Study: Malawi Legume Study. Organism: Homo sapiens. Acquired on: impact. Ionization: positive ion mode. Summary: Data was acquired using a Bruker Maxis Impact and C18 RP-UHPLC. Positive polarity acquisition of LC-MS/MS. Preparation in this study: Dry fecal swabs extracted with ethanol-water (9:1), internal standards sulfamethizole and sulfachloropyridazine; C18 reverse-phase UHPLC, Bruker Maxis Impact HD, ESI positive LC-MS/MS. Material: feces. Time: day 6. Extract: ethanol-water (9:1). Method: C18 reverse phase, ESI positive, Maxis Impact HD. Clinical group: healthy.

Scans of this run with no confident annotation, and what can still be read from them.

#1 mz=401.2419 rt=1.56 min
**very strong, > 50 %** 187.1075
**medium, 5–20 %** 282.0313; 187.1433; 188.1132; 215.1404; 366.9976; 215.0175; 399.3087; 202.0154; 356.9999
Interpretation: Best ion formula, uncertain: C18H33N4O6+. This scan alone may not settle the call.
Ranked candidates for C18H32N4O6 [M+H]+: 4% CCC(C)C(NC(=O)C(N)C(C)O)C(=O)N1CCCC1C(=O)NC(C)C(=O)O (in silico); 3% CC(C)CC(NC(=O)C(N)C(C)O)C(=O)N1CCCC1C(=O)NC(C)C(=O)O (in silico); 3% COC(=O)CNC(=O)C1CCCN1C(=O)C(CC(C)C)NC(=O)C(N)C(C)O (in silico); 90% not listed
Peak formulas, by exact mass: m/z 215.1404 C10H19N2O3+ (C8H14N2O3 lost); m/z 187.1433 C9H19N2O2+; m/z 187.1075 C8H15N2O3+

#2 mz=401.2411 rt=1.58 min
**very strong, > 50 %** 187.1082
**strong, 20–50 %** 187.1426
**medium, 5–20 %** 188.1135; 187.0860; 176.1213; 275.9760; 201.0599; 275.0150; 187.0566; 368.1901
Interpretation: Ion C18H33N4O6+, likely [M+H]+ of C18H32N4O6; structure open. This scan alone may not settle the call.
Ranked candidates for C18H32N4O6 [M+H]+: 4% CCC(C)C(NC(=O)C(N)C(C)O)C(=O)N1CCCC1C(=O)NC(C)C(=O)O (in silico); 3% CC(C)CC(NC(=O)C(N)C(C)O)C(=O)N1CCCC1C(=O)NC(C)C(=O)O (in silico); 3% COC(=O)CNC(=O)C1CCCN1C(=O)C(CC(C)C)NC(=O)C(N)C(C)O (in silico); 90% not listed
Peak formulas, by exact mass: m/z 187.1082 C8H15N2O3+; m/z 187.0860 C11H11N2O+

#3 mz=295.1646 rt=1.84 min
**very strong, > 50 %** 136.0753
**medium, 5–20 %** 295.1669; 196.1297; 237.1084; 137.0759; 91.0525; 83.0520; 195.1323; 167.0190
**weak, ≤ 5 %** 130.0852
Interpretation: Tentatively H-Tyr-Leu-OH, CC(C)CC(NC(=O)C(N)Cc1ccc(O)cc1)C(=O)O or a related isomer (C15H22N2O4, [M+H]+). Likely class: Carboxylic acids and derivatives.
Ranked candidates for C15H22N2O4 [M+H]+: 23% H-Tyr-Leu-OH, CC(C)CC(NC(=O)C(N)Cc1ccc(O)cc1)C(=O)O; 7% H-Tyr-Ile-OH, CCC(C)C(NC(=O)C(N)Cc1ccc(O)cc1)C(=O)O; 5% CCCCC(NC(=O)C(N)Cc1ccc(O)cc1)C(=O)O; 65% not listed
Peak formulas, by exact mass: m/z 295.1669 C15H23N2O4+ precursor; m/z 136.0753 C8H10NO+ (C7H13NO3 lost)

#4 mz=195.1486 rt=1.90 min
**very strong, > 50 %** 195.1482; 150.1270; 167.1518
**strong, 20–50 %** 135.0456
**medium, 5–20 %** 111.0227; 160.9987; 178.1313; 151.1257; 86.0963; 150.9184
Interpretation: Composition C11H19N2O+; not identified further. This scan alone may not settle the call.

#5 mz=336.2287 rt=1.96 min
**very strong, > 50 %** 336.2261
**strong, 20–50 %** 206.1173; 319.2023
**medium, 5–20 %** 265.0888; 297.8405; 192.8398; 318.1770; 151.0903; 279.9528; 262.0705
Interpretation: Best ion formula, uncertain: C18H30N3O3+. This scan alone may not settle the call.

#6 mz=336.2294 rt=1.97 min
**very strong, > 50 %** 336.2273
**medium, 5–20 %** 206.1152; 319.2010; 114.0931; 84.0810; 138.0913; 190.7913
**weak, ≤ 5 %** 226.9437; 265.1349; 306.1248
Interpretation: Best ion formula, uncertain: C18H30N3O3+. This scan alone may not settle the call.

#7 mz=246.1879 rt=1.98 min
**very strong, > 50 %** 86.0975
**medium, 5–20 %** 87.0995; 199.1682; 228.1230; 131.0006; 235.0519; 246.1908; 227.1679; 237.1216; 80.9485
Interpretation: Small ions: 86.0975 C5H12N+.

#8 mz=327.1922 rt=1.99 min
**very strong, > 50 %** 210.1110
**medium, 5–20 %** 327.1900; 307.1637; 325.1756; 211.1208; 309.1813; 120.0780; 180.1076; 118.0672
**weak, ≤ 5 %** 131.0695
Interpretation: Best ion formula, uncertain: C16H27N2O5+. This scan alone may not settle the call.

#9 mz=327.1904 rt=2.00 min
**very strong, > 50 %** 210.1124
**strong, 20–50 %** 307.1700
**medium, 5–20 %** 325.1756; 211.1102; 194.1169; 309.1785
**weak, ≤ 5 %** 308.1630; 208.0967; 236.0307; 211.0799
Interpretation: Best ion formula, uncertain: C16H27N2O5+. This scan alone may not settle the call.
Peak formulas, by exact mass: m/z 210.1124 C11H16NO3+ (C5H11NO2 lost); m/z 208.0967 C11H14NO3+ (C5H13NO2 lost); m/z 194.1169 C11H16NO2+ (C5H11NO3 lost)

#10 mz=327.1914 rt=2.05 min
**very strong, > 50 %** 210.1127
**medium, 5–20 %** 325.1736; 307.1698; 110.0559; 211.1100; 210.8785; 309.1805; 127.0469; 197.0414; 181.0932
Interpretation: Best ion formula, uncertain: C16H27N2O5+.
Peak formulas, by exact mass: m/z 309.1805 C16H25N2O4+ (H2O lost); m/z 210.1127 C11H16NO3+ (C5H11NO2 lost)

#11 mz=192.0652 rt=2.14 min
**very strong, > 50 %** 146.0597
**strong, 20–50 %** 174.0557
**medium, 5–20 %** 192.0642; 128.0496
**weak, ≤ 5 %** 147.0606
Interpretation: [M+H]+ of C10H9NO3, probably (2-oxo-2,3-dihydro-1H-indol-3-yl)acetic acid, O=C(O)CC1C(O)=Nc2ccccc21. Likely class: Indoles and derivatives.
Ranked candidates for C10H9NO3 [M+H]+: 78% (2-oxo-2,3-dihydro-1H-indol-3-yl)acetic acid, O=C(O)CC1C(O)=Nc2ccccc21; 3% 4-hydroxy-1,2-dihydroquinoline-2-carboxylic acid, O=C(O)C1C=C(O)c2ccccc2N1; 19% not listed
Peak formulas, by exact mass: m/z 192.0642 C10H10NO3+ precursor; m/z 174.0557 C10H8NO2+ (H2O lost); m/z 146.0597 C9H8NO+ (CH2O2 lost); m/z 128.0496 C9H6N+ (CH2O2 + H2O lost)

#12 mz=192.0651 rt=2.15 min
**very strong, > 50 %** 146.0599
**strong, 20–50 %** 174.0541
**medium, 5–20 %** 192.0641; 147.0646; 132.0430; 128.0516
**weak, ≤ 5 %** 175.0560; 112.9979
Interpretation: [M+H]+ of C10H9NO3; best candidate, uncertain: (2-oxo-2,3-dihydro-1H-indol-3-yl)acetic acid, O=C(O)CC1C(O)=Nc2ccccc21. This scan alone may not settle the call.
Ranked candidates for C10H9NO3 [M+H]+: 57% (2-oxo-2,3-dihydro-1H-indol-3-yl)acetic acid, O=C(O)CC1C(O)=Nc2ccccc21; 4% 5-hydroxyindole-3-acetic acid, O=C(O)Cc1c[nH]c2ccc(O)cc12; 39% not listed
Peak formulas, by exact mass: m/z 192.0641 C10H10NO3+ precursor; m/z 174.0541 C10H8NO2+ (H2O lost); m/z 146.0599 C9H8NO+ (CH2O2 lost)

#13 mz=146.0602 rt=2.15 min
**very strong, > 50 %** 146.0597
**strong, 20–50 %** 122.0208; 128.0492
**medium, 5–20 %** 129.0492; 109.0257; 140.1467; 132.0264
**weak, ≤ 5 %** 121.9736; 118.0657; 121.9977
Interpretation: Composition C9H8NO+; not identified further. This scan alone may not settle the call.

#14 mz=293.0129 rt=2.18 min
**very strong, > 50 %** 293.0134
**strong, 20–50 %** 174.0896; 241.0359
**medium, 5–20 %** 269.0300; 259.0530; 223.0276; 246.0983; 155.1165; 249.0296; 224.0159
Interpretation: Best ion formula, uncertain: C9H10N4NaO2S2+. This scan alone may not settle the call.

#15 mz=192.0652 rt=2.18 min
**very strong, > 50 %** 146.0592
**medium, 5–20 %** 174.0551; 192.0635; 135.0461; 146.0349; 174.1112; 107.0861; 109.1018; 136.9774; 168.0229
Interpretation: [M+H]+ of C10H9NO3; best candidate, uncertain: 5-hydroxyindole-3-acetic acid, O=C(O)Cc1c[nH]c2ccc(O)cc12. Likely class: Indoles and derivatives. This scan alone may not settle the call.
Ranked candidates for C10H9NO3 [M+H]+: 52% 5-hydroxyindole-3-acetic acid, O=C(O)Cc1c[nH]c2ccc(O)cc12; 6% (2-oxo-2,3-dihydro-1H-indol-3-yl)acetic acid, O=C(O)CC1C(O)=Nc2ccccc21; 42% not listed
Peak formulas, by exact mass: m/z 192.0635 C10H10NO3+ precursor; m/z 174.0551 C10H8NO2+ (H2O lost); m/z 146.0592 C9H8NO+ (CH2O2 lost)

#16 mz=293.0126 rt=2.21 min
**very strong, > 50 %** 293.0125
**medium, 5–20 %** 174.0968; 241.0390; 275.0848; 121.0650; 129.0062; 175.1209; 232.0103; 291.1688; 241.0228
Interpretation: Best ion formula, uncertain: C9H10N4NaO2S2+. This scan alone may not settle the call.

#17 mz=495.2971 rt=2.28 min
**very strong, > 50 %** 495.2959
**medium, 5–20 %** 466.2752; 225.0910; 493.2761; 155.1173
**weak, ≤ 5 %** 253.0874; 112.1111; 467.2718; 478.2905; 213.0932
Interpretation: Composition C28H39N4O4+; not identified further. This scan alone may not settle the call.

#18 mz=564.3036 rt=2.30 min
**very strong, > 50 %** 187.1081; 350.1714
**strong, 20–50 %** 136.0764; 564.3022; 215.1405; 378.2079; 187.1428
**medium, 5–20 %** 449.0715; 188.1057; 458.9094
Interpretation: Best ion formula, uncertain: C27H42N5O8+.
Peak formulas, by exact mass: m/z 564.3022 C27H42N5O8+ precursor; m/z 378.2079 C24H28NO3+ (C3H14N4O5 lost); m/z 350.1714 C17H24N3O5+; m/z 215.1405 C10H19N2O3+; m/z 188.1057 C10H12N4+•; m/z 187.1081 C8H15N2O3+; m/z 136.0764 C8H10NO+

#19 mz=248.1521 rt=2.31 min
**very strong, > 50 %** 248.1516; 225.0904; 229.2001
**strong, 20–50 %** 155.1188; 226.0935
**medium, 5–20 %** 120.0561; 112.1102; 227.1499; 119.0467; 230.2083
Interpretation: Small ions: 155.1188 C8H15N2O+.

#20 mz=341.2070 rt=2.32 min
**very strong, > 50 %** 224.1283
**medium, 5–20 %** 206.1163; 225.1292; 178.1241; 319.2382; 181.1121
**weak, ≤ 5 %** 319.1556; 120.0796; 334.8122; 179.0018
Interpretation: Best ion formula, uncertain: C17H29N2O5+.
Ranked candidates for C17H25NO5 [M+NH4]+: 14% CC(OCc1ccccc1)C(C(=O)O)N(C)C(=O)OC(C)(C)C; 3% CC(OCc1ccccc1)C(CC(=O)O)NC(=O)OC(C)(C)C; 3% COc1ccc(CC(CN(C)C(=O)OC(C)(C)C)C(=O)O)cc1; 80% not listed
Peak formulas, by exact mass: m/z 224.1283 C12H18NO3+ (C5H11NO2 lost)

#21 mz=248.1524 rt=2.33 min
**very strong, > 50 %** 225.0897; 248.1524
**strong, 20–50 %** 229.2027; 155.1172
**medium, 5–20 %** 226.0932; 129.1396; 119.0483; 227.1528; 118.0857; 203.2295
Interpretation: Small ions: 129.1396 C7H17N2+.

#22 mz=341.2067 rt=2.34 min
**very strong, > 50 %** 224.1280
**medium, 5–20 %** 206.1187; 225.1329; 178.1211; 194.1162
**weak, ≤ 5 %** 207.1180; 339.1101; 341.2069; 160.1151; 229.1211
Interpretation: Best ion formula, uncertain: C17H29N2O5+.
Peak formulas, by exact mass: m/z 341.2069 C17H29N2O5+ precursor; m/z 224.1280 C12H18NO3+ (C5H11NO2 lost); m/z 207.1180 C16H15+ (CH14N2O5 lost); m/z 206.1187 C12H16NO2+ (C5H13NO3 lost)

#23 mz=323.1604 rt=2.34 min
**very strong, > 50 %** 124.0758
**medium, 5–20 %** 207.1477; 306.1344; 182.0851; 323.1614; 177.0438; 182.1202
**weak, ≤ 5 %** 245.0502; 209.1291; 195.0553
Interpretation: Ion C16H23N2O5+, likely [M+H]+ of C16H22N2O5; structure open.
Peak formulas, by exact mass: m/z 323.1614 C16H23N2O5+ precursor; m/z 306.1344 C16H20NO5+ (NH3 lost); m/z 124.0758 C7H10NO+ (C9H13NO4 lost)

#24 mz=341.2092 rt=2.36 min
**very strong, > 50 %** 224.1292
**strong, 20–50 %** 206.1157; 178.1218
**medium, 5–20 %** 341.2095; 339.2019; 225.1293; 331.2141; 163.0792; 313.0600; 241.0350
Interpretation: Best ion formula, uncertain: C17H29N2O5+. This scan alone may not settle the call.
Ranked candidates for C17H25NO5 [M+NH4]+: 10% CC(OCc1ccccc1)C(C(=O)O)N(C)C(=O)OC(C)(C)C; 90% not listed
Peak formulas, by exact mass: m/z 341.2095 C17H29N2O5+ precursor; m/z 224.1292 C12H18NO3+ (C5H11NO2 lost); m/z 178.1218 C11H16NO+ (C6H13NO4 lost)

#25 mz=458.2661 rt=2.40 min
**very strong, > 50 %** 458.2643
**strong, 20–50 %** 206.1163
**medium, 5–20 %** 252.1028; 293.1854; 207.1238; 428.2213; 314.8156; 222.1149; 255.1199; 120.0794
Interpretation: Best ion formula, uncertain: C25H36N3O5+. This scan alone may not settle the call.

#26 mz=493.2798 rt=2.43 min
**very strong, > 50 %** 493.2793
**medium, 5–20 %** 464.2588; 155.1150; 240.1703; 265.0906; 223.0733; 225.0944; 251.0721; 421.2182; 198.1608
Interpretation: Composition C28H37N4O4+; not identified further. This scan alone may not settle the call.

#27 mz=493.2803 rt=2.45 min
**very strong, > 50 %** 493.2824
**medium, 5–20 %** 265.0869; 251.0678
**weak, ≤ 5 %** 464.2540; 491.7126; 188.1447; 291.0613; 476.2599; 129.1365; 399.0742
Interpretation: Composition C28H37N4O4+; not identified further. This scan alone may not settle the call.

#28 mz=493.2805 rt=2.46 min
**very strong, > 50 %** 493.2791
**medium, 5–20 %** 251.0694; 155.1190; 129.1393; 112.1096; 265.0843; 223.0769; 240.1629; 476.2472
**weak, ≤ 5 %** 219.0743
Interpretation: Tentatively O=C1C2c3cc(ccc3OC2c2ccc(O)cc2)C2CC(O)=NCCCN1CCCCNCCCN2 or a related isomer (C28H36N4O4, [M+H]+). This scan alone may not settle the call.
Ranked candidates for C28H36N4O4 [M+H]+: 38% O=C1C2c3cc(ccc3OC2c2ccc(O)cc2)C2CC(O)=NCCCN1CCCCNCCCN2; 11% O=C1CC2NCCCNCCCCN(CCCN1)C(=O)C1c3c(cccc32)OC1c1ccc(O)cc1; 5% O=C1CC2NCCCNCCCCN(CCCN1)C(=O)C=Cc1ccc(O)c(c1)Oc1ccc2cc1; 46% not listed
Peak formulas, by exact mass: m/z 493.2791 C28H37N4O4+ precursor; m/z 265.0843 C15H11N3O2+•; m/z 251.0694 C16H11O3+; m/z 240.1629 C16H20N2+•; m/z 223.0769 C15H11O2+; m/z 155.1190 C8H15N2O+; m/z 129.1393 C7H17N2+

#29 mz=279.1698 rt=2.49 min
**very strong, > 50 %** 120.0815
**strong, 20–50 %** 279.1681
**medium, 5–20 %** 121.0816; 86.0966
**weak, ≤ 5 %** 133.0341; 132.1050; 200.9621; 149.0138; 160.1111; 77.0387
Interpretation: Tentatively Phenylalanylisoleucine, CCC(C)C(NC(=O)C(N)Cc1ccccc1)C(=O)O or a related isomer (C15H22N2O3, [M+H]+). Likely class: Carboxylic acids and derivatives. This scan alone may not settle the call.
Peak formulas, by exact mass: m/z 279.1681 C15H23N2O3+ precursor; m/z 120.0815 C8H10N+ (C7H13NO3 lost); m/z 86.0966 C5H12N+ (C10H11NO3 lost)

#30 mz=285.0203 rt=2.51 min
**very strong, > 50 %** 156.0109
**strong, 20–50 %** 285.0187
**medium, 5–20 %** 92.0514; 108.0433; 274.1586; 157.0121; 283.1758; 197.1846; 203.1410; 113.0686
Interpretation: [M+H]+ of C10H9ClN4O2S; best candidate, uncertain: Sulfaclozine, Nc1ccc(S(=O)(=O)Nc2cncc(Cl)n2)cc1. Likely class: Benzene and substituted derivatives.
Ranked candidates for C10H9ClN4O2S [M+H]+: 56% Sulfaclozine, Nc1ccc(S(=O)(=O)Nc2cncc(Cl)n2)cc1; 37% Sulfachloropyridazine, Nc1ccc(S(=O)(=O)Nc2ccc(Cl)nn2)cc1; 7% not listed
Peak formulas, by exact mass: m/z 285.0187 C10H10ClN4O2S+ precursor; m/z 156.0109 C6H6NO2S+ (C4H4ClN3 lost); m/z 108.0433 C4H4N4+•

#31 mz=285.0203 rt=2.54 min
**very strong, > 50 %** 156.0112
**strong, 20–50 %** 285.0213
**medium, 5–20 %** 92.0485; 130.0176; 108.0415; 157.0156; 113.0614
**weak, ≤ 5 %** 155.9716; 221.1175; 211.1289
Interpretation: [M+H]+ of C10H9ClN4O2S; best candidate, uncertain: Sulfaclozine, Nc1ccc(S(=O)(=O)Nc2cncc(Cl)n2)cc1. Likely class: Benzene and substituted derivatives.
Ranked candidates for C10H9ClN4O2S [M+H]+: 56% Sulfaclozine, Nc1ccc(S(=O)(=O)Nc2cncc(Cl)n2)cc1; 37% Sulfachloropyridazine, Nc1ccc(S(=O)(=O)Nc2ccc(Cl)nn2)cc1; 3% sulfachlorpyrazine, Nc1ccc(S(=O)(=O)Nc2cnc(Cl)cn2)cc1; 4% not listed
Peak formulas, by exact mass: m/z 285.0213 C10H10ClN4O2S+ precursor; m/z 156.0112 C6H6NO2S+ (C4H4ClN3 lost); m/z 130.0176 C4H5ClN3+ (C6H5NO2S lost)

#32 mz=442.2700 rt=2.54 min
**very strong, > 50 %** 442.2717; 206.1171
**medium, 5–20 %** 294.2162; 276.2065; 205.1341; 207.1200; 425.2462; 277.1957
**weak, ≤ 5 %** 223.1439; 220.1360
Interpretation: Ion C25H36N3O4+, likely [M+H]+ of C25H35N3O4; structure open. Likely class: Phenols.
Ranked candidates for C25H35N3O4 [M+H]+: 11% NCCCCN(CCCNC(=O)CCc1ccc(O)cc1)C(=O)CCc1ccc(O)cc1 (in silico); 5% O=C(CCc1ccc(O)cc1)NCCCCNCCCNC(=O)CCc1ccc(O)cc1 (in silico); 84% not listed
Peak formulas, by exact mass: m/z 442.2717 C25H36N3O4+ precursor; m/z 425.2462 C25H33N2O4+ (NH3 lost); m/z 294.2162 C16H28N3O2+ (C9H8O2 lost); m/z 277.1957 C21H25+ (C4H11N3O4 lost); m/z 276.2065 C16H26N3O+ (C9H10O3 lost); m/z 223.1439 C12H19N2O2+; m/z 206.1171 C12H16NO2+; m/z 205.1341 C12H17N2O+

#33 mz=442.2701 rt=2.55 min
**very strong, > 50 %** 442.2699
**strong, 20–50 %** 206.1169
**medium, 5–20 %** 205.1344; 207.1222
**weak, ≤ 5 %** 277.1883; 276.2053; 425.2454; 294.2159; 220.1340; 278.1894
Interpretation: Ion C25H36N3O4+, likely [M+H]+ of C25H35N3O4; structure open. Likely class: Phenols.
Ranked candidates for C25H35N3O4 [M+H]+: 11% NCCCCN(CCCNC(=O)CCc1ccc(O)cc1)C(=O)CCc1ccc(O)cc1 (in silico); 5% O=C(CCc1ccc(O)cc1)NCCCCNCCCNC(=O)CCc1ccc(O)cc1 (in silico); 84% not listed
Peak formulas, by exact mass: m/z 442.2699 C25H36N3O4+ precursor; m/z 425.2454 C25H33N2O4+ (NH3 lost); m/z 220.1340 C13H18NO2+; m/z 206.1169 C12H16NO2+; m/z 205.1344 C12H17N2O+

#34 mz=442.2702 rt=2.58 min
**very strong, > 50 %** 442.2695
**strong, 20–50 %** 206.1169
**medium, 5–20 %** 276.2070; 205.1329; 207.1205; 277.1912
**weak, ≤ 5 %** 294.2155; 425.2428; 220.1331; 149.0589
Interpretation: Ion C25H36N3O4+, likely [M+H]+ of C25H35N3O4; structure open. Likely class: Phenols.
Ranked candidates for C25H35N3O4 [M+H]+: 11% NCCCCN(CCCNC(=O)CCc1ccc(O)cc1)C(=O)CCc1ccc(O)cc1 (in silico); 5% O=C(CCc1ccc(O)cc1)NCCCCNCCCNC(=O)CCc1ccc(O)cc1 (in silico); 84% not listed
Peak formulas, by exact mass: m/z 442.2695 C25H36N3O4+ precursor; m/z 425.2428 C25H33N2O4+ (NH3 lost); m/z 277.1912 C16H25N2O2+ (C9H11NO2 lost); m/z 276.2070 C16H26N3O+ (C9H10O3 lost); m/z 220.1331 C13H18NO2+; m/z 206.1169 C12H16NO2+; m/z 205.1329 C12H17N2O+; m/z 149.0589 C9H9O2+
